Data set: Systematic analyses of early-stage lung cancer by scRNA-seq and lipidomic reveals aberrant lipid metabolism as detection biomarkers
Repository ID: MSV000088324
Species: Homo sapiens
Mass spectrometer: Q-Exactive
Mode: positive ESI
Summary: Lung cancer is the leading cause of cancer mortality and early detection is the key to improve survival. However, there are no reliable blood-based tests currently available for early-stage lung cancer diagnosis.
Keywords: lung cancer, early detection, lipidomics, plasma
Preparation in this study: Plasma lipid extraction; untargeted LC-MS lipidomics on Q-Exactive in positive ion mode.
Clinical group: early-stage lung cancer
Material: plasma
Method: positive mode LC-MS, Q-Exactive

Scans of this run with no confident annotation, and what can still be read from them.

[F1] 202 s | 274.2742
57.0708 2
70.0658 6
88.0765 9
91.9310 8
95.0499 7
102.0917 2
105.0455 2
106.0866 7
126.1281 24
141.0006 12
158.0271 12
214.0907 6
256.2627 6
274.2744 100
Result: Composition C16H36NO2+; not identified further.

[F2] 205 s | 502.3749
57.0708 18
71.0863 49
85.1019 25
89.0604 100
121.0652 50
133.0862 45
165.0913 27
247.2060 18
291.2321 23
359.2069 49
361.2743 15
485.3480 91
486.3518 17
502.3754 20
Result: [M+NH4]+ of C27H48O7; a weak lead is CCCCCCCCCc1ccc(OCCOCCOCCOCCOCCOCCO)cc1 or something close to it. (p = 0.51).
Possible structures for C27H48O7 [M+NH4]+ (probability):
  CCCCCCC(C)(C)c1ccc(OCCOCCOCCOCCOCCOCCO)cc1: 21%
  CCCCCCCCCc1ccc(OCCOCCOCCOCCOCCOCCO)cc1: 14%
  something else: 65%
Annotated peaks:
  57.0708 C4H9+
  71.0863 C5H11+
  85.1019 C6H13+
  121.0652 C8H9O+
  165.0913 C10H13O2+
  247.2060 C17H27O+
  359.2069 C18H31O7+ (C9H21N lost)
  485.3480 C27H49O7+ (NH3 lost)
  502.3754 C27H52NO7+ precursor

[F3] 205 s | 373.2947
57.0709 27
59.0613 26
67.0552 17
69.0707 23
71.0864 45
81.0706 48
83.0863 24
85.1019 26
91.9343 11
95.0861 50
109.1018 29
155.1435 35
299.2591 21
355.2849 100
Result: Probably MG 18:1;O, C21H40O5, as [M+H]+. (p = 0.90).
Annotated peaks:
  57.0709 C4H9+
  67.0552 C5H7+
  69.0707 C5H9+
  71.0864 C5H11+
  81.0706 C6H9+
  83.0863 C6H11+
  85.1019 C6H13+
  95.0861 C7H11+
  109.1018 C8H13+
  155.1435 C10H19O+
  299.2591 C18H35O3+ (C3H6O2 lost)
  355.2849 C21H39O4+ (H2O lost)

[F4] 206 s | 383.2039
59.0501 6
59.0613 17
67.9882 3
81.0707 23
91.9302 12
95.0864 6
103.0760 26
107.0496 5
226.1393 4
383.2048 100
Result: Candidate ion formulas, none certain: C16H27N6O5+ (score 0.09, explains 82%). Small ions: 95.0864 C7H11+, 81.0707 C6H9+, 59.0613 C2H7N2+, 59.0501 C3H7O+.

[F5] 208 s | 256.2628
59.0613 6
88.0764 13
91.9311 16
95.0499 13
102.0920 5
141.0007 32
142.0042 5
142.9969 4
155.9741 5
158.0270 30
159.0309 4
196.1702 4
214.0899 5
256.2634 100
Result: Best ion formula, uncertain: C16H34NO+.

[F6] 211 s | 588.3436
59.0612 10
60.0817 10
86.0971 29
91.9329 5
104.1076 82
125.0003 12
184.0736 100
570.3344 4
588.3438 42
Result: Small ions: 104.1076 C5H14NO+, 86.0971 C5H12N+, 60.0817 C3H10N+, 59.0612 C2H7N2+. Often a marker: 104.1076 (choline); isomers are possible.

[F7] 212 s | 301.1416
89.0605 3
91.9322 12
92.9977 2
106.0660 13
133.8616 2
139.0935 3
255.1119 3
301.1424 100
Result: Composition C18H21O4+; not identified further. May be an in-source fragment.

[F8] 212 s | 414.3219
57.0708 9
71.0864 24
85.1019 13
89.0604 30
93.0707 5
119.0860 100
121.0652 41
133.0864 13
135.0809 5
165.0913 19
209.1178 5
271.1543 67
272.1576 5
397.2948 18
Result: [M+NH4]+ of C23H40O5; a weak lead is nonoxynol 4, CCCCCCCCCc1ccc(OCCOCCOCCOCCO)cc1 or something close to it. (p = 0.51).
Possible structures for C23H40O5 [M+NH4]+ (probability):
  CCCCCCC(C)(C)c1ccc(OCCOCCOCCOCCO)cc1: 30%
  nonoxynol 4, CCCCCCCCCc1ccc(OCCOCCOCCOCCO)cc1: 19%
  something else: 51%
Annotated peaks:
  57.0708 C4H9+
  71.0864 C5H11+
  85.1019 C6H13+
  93.0707 C7H9+
  119.0860 C9H11+
  121.0652 C8H9O+
  135.0809 C9H11O+
  165.0913 C10H13O2+
  209.1178 C12H17O3+
  271.1543 C14H23O5+ (C9H21N lost)
  397.2948 C23H41O5+ (NH3 lost)
